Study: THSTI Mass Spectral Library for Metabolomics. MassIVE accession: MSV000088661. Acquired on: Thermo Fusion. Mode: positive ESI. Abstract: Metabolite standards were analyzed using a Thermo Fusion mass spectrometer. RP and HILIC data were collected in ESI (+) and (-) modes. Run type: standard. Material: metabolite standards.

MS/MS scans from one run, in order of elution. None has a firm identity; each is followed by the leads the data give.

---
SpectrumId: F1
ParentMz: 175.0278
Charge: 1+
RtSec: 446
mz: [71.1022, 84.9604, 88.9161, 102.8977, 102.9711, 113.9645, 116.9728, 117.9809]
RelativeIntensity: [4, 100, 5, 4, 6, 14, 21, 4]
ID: Reads as inorganic or metal-containing ion.

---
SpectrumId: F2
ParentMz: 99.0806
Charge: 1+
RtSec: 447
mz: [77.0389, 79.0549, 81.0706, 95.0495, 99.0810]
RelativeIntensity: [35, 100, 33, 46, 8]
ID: Likely formula C6H10O ([M+H]+, ion C6H11O+).

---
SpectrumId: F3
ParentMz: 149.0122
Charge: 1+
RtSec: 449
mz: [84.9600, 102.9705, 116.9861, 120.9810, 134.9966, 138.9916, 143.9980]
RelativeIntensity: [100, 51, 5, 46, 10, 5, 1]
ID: Reads as inorganic or metal-containing ion.

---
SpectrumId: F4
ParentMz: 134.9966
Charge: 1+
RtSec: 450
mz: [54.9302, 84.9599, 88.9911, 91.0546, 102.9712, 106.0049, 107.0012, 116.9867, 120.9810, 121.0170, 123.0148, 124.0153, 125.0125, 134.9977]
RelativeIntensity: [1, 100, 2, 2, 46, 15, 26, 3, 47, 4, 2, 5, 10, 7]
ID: Reads as metal adduct ion.

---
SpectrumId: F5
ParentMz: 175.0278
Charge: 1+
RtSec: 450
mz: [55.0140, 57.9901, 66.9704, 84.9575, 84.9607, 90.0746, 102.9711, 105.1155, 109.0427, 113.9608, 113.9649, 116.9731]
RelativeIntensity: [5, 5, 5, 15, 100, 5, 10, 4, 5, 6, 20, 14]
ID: Reads as inorganic or metal-containing ion.

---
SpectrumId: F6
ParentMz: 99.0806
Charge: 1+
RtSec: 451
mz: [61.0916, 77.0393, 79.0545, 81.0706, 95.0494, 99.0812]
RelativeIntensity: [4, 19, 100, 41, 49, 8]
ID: Likely formula C6H10O ([M+H]+, ion C6H11O+).

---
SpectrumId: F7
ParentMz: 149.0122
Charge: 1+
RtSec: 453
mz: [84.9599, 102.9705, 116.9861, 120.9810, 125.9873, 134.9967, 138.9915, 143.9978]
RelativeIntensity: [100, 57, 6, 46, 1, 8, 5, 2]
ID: Reads as inorganic or metal-containing ion.

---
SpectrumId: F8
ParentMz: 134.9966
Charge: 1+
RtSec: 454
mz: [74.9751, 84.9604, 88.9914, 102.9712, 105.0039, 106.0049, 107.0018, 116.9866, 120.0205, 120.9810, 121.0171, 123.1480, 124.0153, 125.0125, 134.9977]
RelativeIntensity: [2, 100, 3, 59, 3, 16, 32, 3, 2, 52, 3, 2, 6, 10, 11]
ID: Reads as calcium adduct ion (CaC2H7O4+).

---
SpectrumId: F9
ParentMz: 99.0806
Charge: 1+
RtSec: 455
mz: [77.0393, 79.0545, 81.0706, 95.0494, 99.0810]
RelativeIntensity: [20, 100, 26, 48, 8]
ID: Likely formula C6H10O ([M+H]+, ion C6H11O+).

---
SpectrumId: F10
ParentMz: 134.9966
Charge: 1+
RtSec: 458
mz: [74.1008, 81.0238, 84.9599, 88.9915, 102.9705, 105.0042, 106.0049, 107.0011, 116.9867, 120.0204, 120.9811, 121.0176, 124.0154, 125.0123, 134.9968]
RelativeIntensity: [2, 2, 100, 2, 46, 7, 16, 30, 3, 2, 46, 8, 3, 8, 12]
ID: Reads as calcium adduct ion (CaC2H7O4+).

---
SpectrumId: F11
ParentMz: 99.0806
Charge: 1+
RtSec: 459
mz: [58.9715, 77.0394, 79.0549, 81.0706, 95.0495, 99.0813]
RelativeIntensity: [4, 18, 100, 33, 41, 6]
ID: Likely formula C6H10O ([M+H]+, ion C6H11O+).

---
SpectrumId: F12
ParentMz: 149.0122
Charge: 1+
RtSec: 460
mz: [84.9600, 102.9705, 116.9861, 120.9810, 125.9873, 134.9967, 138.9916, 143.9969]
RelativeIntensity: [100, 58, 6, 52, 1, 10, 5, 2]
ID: Reads as inorganic or metal-containing ion.

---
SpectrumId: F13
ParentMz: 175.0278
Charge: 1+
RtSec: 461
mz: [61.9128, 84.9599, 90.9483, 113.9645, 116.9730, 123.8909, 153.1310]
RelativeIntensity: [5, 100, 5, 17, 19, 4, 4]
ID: Reads as inorganic or metal-containing ion. This scan alone may not settle the call.

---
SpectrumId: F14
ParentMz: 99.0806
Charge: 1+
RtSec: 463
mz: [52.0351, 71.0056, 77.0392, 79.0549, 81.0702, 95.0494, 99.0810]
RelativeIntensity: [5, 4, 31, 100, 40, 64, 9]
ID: Likely formula C6H10O ([M+H]+, ion C6H11O+).

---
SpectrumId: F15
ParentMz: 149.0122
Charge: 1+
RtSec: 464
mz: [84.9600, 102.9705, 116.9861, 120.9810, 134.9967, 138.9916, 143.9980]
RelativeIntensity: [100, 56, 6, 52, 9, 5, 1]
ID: Reads as inorganic or metal-containing ion.
